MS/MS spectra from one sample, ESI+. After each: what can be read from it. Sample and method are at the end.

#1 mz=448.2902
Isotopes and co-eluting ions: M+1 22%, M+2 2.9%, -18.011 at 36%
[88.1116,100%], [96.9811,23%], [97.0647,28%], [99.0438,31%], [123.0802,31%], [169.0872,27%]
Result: Ion formula probably C22H42NO8+. Estimated probability 0.51. RT 1639 s. Collision energy 30.
Peaks: 88.1116 = C5H14N+ | 97.0647 = C6H9O+ | 99.0438 = C5H7O2+ | 123.0802 = C8H11O+

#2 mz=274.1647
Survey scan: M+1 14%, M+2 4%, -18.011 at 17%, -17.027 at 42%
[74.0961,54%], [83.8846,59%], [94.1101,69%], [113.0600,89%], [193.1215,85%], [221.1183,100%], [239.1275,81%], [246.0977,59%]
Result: Composition C13H24NO5+; not identified further. A better scan would help confirm this. Estimated probability 0.95. RT 1639 s. Collision energy 30.
Peaks: 74.0961 = C4H12N+ | 113.0600 = C6H9O2+ | 193.1215 = C12H17O2+ loss of CH7NO3 | 239.1275 = C13H19O4+ loss of H2O + NH3

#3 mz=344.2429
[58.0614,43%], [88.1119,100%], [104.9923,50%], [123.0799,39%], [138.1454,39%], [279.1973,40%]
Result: Ion formula probably C18H34NO5+. The spectrum may be mixed. RT 1640 s. Collision energy 30.

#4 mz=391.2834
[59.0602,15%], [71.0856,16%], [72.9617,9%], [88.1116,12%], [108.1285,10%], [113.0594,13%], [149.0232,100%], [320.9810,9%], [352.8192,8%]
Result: Ion formula probably C24H39O4+. Estimated probability 0.52. The spectrum may be mixed. RT 1640 s. Collision energy 30.
Peaks: 71.0856 = C5H11+ | 113.0594 = C6H9O2+ | 149.0232 = C8H5O3+

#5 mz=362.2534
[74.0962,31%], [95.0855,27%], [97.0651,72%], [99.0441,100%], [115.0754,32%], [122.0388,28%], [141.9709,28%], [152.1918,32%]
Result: Ion formula probably C18H36NO6+. A better scan would help confirm this. Estimated probability 0.84. The spectrum may be mixed. RT 1640 s. Collision energy 30.
Peaks: 74.0962 = C4H12N+ | 95.0855 = C7H11+ | 97.0651 = C6H9O+ | 99.0441 = C5H7O2+ | 115.0754 = C6H11O2+

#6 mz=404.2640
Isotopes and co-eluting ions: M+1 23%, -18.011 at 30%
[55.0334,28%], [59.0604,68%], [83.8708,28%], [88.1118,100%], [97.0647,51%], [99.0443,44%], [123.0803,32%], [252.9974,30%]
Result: Ion formula probably C20H38NO7+. A better scan would help confirm this. Estimated probability 0.86. RT 1641 s. Collision energy 30.
Peaks: 88.1118 = C5H14N+ | 97.0647 = C6H9O+ | 99.0443 = C5H7O2+ | 123.0803 = C8H11O+

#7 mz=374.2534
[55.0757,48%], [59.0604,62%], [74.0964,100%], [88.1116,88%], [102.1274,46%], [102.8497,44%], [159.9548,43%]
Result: Ion formula probably C19H36NO6+. A better scan would help confirm this. Estimated probability 0.83. The spectrum may be mixed. RT 1641 s. Collision energy 30.
Peaks: 74.0964 = C4H12N+ | 88.1116 = C5H14N+ | 102.1274 = C6H16N+

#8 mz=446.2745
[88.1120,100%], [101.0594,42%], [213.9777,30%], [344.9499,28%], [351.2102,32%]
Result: Ion formula probably C22H40NO8+. Another ion of the same compound would help confirm this. Estimated probability 0.71. The spectrum may be mixed. RT 1641 s. Collision energy 30.
Peaks: 88.1120 = C5H14N+ | 101.0594 = C5H9O2+

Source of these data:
Source: Caenorhabditis elegans
Mass spectrometer: Thermo Orbitrap ID-X Tribrid
Sample: material: whole worms (day 1 adults); method: positive mode lipidomics, C18; time: day 1 adult; genotype: osm-8(dr170) ptr-23(dr180) double mutant; medium: NGM plates with OP50, 51 mM NaCl; sample source: C.Elegans tissue
Data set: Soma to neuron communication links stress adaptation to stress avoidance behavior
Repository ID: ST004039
